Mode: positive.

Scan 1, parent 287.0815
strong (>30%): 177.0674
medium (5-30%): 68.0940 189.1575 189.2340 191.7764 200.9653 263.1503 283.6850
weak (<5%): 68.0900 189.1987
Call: Tentative composition C9H21O6P2+. This scan alone may not settle the call. Confidence 0.72. It comes off at 119 s.
Candidates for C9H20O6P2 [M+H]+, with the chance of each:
  CCC1(COP(C)(=O)OC)COP(C)(=O)OC1 (0.24)
  other (0.76)
Annotated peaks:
  177.0674 = C7H14O3P+ (loss of C2H7O3P)

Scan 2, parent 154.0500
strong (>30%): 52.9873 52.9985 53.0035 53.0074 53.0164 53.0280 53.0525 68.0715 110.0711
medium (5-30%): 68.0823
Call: Tentative composition C7H8NO3+. This scan alone may not settle the call. Some main peaks are unassigned, so the spectrum may be mixed. It comes off at 200 s.

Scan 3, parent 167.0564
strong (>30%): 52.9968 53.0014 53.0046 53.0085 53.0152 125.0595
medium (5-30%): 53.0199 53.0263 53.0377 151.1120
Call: No confident formula. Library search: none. It comes off at 156 s.

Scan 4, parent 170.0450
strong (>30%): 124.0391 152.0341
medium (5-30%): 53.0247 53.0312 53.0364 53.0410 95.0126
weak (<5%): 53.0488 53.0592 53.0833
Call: Ion formula C7H8NO4+; adduct and structure open. This scan alone may not settle the call. Confidence 0.96. It comes off at 158 s.
Candidates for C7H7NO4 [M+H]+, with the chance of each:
  N-(2-furoyl)glycine, O=C(O)CNC(=O)c1ccco1 (0.21)
  3,5-Dihydroxyanthranilic acid, Nc1c(O)cc(O)cc1C(=O)O (0.03)
  other (0.76)
Annotated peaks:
  95.0126 = C5H3O2+ (loss of C2H5NO2)
  124.0391 = C6H6NO2+ (loss of CH2O2)
  152.0341 = C7H6NO3+ (loss of H2O)

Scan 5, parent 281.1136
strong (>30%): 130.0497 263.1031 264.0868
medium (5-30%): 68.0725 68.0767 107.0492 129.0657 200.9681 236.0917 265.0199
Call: Ion formula C13H17N2O5+; adduct and structure open. This scan alone may not settle the call. Confidence 0.96. It comes off at 169 s.
Annotated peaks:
  107.0492 = C7H7O+ (loss of C6H10N2O4)
  129.0657 = C5H9N2O2+ (loss of C8H8O3)
  130.0497 = C5H8NO3+ (loss of C8H9NO2)
  236.0917 = C12H14NO4+ (loss of CH3NO)
  264.0868 = C13H14NO5+ (loss of NH3)

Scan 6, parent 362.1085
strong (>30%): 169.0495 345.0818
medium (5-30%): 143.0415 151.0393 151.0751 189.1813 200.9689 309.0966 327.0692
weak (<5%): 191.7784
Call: Tentative composition C14H20NO10+. This scan alone may not settle the call. Confidence 0.75. It comes off at 226 s.
Annotated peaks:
  151.0393 = C8H7O3+
  151.0751 = C9H11O2+
  169.0495 = C8H9O4+ (loss of C6H11NO6)
  327.0692 = C14H15O9+ (loss of H2O + NH3)
  345.0818 = C14H17O10+ (loss of NH3)

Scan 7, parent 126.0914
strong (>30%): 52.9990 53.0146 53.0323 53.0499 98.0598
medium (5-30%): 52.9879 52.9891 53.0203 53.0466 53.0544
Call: Tentative composition C7H12NO+. Some main peaks are unassigned, so the spectrum may be mixed. It comes off at 204 s.

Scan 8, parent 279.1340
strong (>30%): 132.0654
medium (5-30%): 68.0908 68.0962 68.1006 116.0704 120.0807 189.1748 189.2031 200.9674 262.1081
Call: Tentative composition C14H19N2O4+. This scan alone may not settle the call. Confidence 0.69. It comes off at 171 s.
Candidates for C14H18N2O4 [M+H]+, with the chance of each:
  NC(Cc1ccccc1)C(=O)N1CC(O)CC1C(=O)O (0.27)
  alpha-ribazole, Cc1cc2ncn(C3OC(CO)C(O)C3O)c2cc1C (0.06)
  other (0.67)
Annotated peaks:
  116.0704 = C5H10NO2+ (loss of C9H9NO2)
  120.0807 = C8H10N+ (loss of C6H9NO4)
  132.0654 = C5H10NO3+ (loss of C9H9NO)

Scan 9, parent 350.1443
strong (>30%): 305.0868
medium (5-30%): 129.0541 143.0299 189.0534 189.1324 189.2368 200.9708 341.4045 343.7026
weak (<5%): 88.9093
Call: Precursor loses C2H7N to 305.0868. No confident formula. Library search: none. It comes off at 188 s.

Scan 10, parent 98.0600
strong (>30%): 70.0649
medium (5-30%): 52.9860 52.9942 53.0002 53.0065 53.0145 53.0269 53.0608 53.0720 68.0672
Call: Ion formula C5H8NO+; adduct and structure open. It comes off at 195 s.

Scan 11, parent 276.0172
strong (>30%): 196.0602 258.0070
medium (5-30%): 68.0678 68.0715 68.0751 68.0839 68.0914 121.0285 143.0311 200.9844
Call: Tentative composition C9H10NO7S+. Confidence 0.75. It comes off at 158 s.
Candidates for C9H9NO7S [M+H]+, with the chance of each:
  4-Hydroxyhippuric acid sulfate, O=C(O)CNC(=O)c1cccc(OS(=O)(=O)O)c1 (0.21)
  other (0.79)
Annotated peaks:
  121.0285 = C7H5O2+ (loss of C2H5NO5S)
  196.0602 = C9H10NO4+ (loss of SO3)
  200.9844 = C7H5O5S+ (loss of C2H5NO2)
  258.0070 = C9H8NO6S+ (loss of H2O)

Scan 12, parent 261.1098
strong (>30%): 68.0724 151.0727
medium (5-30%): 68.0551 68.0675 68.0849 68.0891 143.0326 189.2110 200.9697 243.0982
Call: Tentative composition C13H18NaO4+. Some main peaks are unassigned, so the spectrum may be mixed. It comes off at 205 s.

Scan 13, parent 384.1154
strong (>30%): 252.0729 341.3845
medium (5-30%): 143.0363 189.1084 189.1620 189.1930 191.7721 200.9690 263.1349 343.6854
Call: Likely S-N6-succinyladenosine, O=C(O)CC(Nc1ncnc2c1ncn2C1OC(CO)C(O)C1O)C(=O)O (C14H17N5O8, [M+H]+). This scan alone may not settle the call. Confidence 0.72. It comes off at 180 s.
Candidates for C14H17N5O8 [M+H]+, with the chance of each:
  S-N6-succinyladenosine, O=C(O)CC(Nc1ncnc2c1ncn2C1OC(CO)C(O)C1O)C(=O)O (0.72)
  other (0.28)
Annotated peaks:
  252.0729 = C9H10N5O4+ (piece *n1cnc2c(NC(CC(=O)O)C(=O)O)ncnc21)

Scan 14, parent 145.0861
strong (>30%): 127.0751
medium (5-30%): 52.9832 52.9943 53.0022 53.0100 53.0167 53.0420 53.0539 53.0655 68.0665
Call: Tentative composition C7H13O3+. Some main peaks are unassigned, so the spectrum may be mixed. It comes off at 194 s.

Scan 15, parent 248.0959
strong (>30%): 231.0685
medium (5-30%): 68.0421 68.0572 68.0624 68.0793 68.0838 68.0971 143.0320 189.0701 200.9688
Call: Precursor loses NH3 to 231.0685. No confident formula. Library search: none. It comes off at 189 s.

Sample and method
Acquired on: LTQ Orbitrap
Method: positive ionization, DDA, LTQ Orbitrap
Run type: pooled QC
Study: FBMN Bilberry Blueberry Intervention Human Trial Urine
